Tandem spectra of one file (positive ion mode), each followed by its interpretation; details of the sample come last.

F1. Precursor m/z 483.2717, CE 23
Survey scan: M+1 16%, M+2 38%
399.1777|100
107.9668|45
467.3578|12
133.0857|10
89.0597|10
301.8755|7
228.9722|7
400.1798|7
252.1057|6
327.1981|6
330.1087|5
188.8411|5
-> No annotation. Eluted at 16.6 min.

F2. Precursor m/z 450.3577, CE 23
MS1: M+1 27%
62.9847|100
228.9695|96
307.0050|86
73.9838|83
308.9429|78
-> Ion formula probably C27H48NO4+. Some main peaks are unassigned, so the spectrum may be mixed. Eluted at 16.6 min.

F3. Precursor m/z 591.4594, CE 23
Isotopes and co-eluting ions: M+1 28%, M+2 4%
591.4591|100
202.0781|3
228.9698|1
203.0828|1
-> Ion formula probably C34H64NaO6+. This scan alone may not settle the call. Eluted at 16.6 min.

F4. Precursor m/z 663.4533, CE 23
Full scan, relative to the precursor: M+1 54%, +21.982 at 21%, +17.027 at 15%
607.3907|100 = C38H56O4P+ (loss of C4H8)
551.3284|82 = C34H48O4P+ (loss of C8H16)
663.4530|40 = precursor
495.2658|22 = C30H40O4P+ (loss of C12H24)
380.3529|11
381.3567|9
202.0778|6
552.3307|4
608.3937|2
228.9696|1
645.6013|1
299.2997|1
99.0742|1
182.0312|1
-> Likely Tris(2,4-di-tert-butylphenyl)phosphate, CC(C)(C)c1ccc(OP(=O)(Oc2ccc(C(C)(C)C)cc2C(C)(C)C)Oc2ccc(C(C)(C)C)cc2C(C)(C)C)c(C(C)(C)C)c1 (C42H63O4P, [M+H]+). Likely class: Organic phosphoric acids and derivatives. Eluted at 16.6 min.
Ranked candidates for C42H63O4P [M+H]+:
- Tris(2,4-di-tert-butylphenyl)phosphate, CC(C)(C)c1ccc(OP(=O)(Oc2ccc(C(C)(C)C)cc2C(C)(C)C)Oc2ccc(C(C)(C)C)cc2C(C)(C)C)c(C(C)(C)C)c1 (78%)
- not listed (22%)

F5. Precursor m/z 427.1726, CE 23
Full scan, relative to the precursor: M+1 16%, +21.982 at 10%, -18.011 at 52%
427.1729|100 = precursor
202.0777|7 = C16H10+•
228.9655|3
155.1428|2 = C10H19O+
81.0701|2 = C6H9+
156.1461|2
57.0700|1 = C4H9+
128.1060|1
126.0396|1
96.9363|1
62.0758|1
313.0156|1
203.8220|1
-> Ion formula probably C22H28NaO7+. This ion alone may not settle the call. Eluted at 16.6 min.

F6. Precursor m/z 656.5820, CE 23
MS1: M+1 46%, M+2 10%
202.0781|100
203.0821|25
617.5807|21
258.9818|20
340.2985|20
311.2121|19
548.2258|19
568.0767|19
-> Ion formula probably C39H78NO6+. This scan alone may not settle the call. Eluted at 16.6 min.

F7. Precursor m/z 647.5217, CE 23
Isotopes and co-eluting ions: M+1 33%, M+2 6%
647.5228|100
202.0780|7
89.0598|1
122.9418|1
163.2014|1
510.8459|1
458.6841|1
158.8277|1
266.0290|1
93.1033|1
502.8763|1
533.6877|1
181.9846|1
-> Composition C38H72NaO6+; not identified further. This ion alone may not settle the call. Eluted at 16.7 min.

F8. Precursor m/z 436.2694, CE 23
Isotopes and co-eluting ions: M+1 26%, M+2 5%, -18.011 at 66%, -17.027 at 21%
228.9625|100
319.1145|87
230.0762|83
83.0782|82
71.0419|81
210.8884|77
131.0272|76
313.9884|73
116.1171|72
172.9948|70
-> Ion formula probably C24H38NO6+. This scan alone may not settle the call. Some main peaks are unassigned, so the spectrum may be mixed. Eluted at 16.7 min.

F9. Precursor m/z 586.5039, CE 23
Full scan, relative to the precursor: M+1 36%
133.0860|100
89.0598|75
425.3625|59 = C26H49O4+ (loss of C8H19NO2)
569.4288|34
397.3314|33 = C24H45O4+ (loss of C10H23NO2)
228.9709|29
228.9589|23
243.2323|21 = C15H31O2+
71.8835|21
64.9721|21
177.1120|21
104.0483|20
71.8894|19
254.7343|19
-> Ion formula probably C34H68NO6+. Eluted at 16.7 min.

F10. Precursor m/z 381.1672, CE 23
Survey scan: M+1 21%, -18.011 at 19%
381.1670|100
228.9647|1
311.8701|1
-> Ion formula probably C21H26NaO5+. This ion alone may not settle the call. Eluted at 16.8 min.

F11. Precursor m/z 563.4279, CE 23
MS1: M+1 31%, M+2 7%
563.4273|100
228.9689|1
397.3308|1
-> Ion formula probably C32H60NaO6+. Eluted at 16.8 min.

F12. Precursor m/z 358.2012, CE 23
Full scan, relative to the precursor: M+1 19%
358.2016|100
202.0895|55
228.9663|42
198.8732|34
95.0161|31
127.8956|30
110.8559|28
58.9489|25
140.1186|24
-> Ion formula probably C21H28NO4+. This scan alone may not settle the call. Eluted at 16.8 min.

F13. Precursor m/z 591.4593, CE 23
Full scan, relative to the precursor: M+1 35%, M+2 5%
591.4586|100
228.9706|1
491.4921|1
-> Ion formula probably C34H64NaO6+. This scan alone may not settle the call. Eluted at 16.8 min.

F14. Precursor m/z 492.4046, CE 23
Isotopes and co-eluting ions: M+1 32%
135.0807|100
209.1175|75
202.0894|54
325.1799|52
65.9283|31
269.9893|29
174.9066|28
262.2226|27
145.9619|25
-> Ion formula probably C30H54NO4+. This scan alone may not settle the call. Some main peaks are unassigned, so the spectrum may be mixed. Eluted at 16.8 min.

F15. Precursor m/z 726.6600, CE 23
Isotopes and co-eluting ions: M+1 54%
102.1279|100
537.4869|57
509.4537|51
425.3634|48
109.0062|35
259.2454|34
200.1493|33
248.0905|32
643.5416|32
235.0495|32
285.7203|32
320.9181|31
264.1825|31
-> Composition C44H88NO6+; not identified further. Eluted at 16.9 min.

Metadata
Organism: Homo sapiens
MS platform: Thermo Orbitrap Exploris 240
Preparation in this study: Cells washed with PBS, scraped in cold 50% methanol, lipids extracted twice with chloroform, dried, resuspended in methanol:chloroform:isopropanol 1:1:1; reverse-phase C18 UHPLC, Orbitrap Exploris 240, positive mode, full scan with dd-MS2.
Material: cultured fibroblast cells
Treatment: HCMV infection (TB40/E-GFP)
Time: 24 hours post infection
Strain: HFF-hTERT fibroblasts
Project: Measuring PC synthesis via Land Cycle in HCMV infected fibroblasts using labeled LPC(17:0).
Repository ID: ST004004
